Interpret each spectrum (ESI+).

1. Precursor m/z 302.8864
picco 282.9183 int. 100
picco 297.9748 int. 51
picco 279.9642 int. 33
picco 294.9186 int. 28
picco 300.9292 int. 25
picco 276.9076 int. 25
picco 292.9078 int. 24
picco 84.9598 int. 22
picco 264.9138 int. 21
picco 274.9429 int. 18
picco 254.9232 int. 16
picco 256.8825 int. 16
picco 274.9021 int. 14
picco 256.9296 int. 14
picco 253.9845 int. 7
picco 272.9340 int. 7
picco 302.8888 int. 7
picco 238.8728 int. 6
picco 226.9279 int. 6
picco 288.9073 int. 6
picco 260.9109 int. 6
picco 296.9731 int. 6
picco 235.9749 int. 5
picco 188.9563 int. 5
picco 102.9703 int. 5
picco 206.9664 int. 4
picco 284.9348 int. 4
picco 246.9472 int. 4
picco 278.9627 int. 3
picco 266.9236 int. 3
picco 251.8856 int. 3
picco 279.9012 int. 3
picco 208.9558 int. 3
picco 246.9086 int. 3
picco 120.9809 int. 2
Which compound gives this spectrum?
Reads as inorganic or metal-containing ion. (p = 0.80). Retention time: 0.6 min.

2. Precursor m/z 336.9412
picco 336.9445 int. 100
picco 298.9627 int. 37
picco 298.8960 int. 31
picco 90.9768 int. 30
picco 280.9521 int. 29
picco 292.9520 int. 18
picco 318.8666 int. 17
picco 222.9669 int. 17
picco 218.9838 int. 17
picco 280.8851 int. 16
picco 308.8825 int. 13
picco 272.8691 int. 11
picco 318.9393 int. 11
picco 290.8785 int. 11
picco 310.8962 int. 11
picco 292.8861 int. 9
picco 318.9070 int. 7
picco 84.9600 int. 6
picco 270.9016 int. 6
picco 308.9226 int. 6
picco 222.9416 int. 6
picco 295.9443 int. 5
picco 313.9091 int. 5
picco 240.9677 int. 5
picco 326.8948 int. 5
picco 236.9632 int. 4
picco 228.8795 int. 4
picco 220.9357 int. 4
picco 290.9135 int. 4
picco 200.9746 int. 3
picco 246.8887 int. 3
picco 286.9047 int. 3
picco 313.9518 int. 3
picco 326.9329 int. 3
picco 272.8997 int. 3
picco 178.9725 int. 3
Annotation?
Reads as inorganic or metal-containing ion. (p = 0.80). Retention time: 0.6 min.

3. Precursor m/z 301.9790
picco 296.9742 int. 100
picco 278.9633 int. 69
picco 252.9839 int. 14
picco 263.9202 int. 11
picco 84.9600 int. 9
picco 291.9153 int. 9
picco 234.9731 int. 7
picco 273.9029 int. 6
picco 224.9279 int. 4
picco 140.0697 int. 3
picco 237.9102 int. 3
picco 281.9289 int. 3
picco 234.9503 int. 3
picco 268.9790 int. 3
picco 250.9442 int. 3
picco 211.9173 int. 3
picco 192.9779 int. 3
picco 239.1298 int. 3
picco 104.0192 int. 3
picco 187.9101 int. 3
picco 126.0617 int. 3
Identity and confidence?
Reads as inorganic or metal-containing ion. (p = 0.80). Retention time: 0.6 min.

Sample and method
Source given for the study: environmental samples
Acquired on: Q Exactive
Study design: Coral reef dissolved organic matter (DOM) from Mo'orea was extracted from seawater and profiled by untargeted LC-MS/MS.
Setting: coral reef, Mo'orea
Material: seawater DOM (PPL extract)
Method: Q Exactive LC-MS/MS, PPL extract
Study: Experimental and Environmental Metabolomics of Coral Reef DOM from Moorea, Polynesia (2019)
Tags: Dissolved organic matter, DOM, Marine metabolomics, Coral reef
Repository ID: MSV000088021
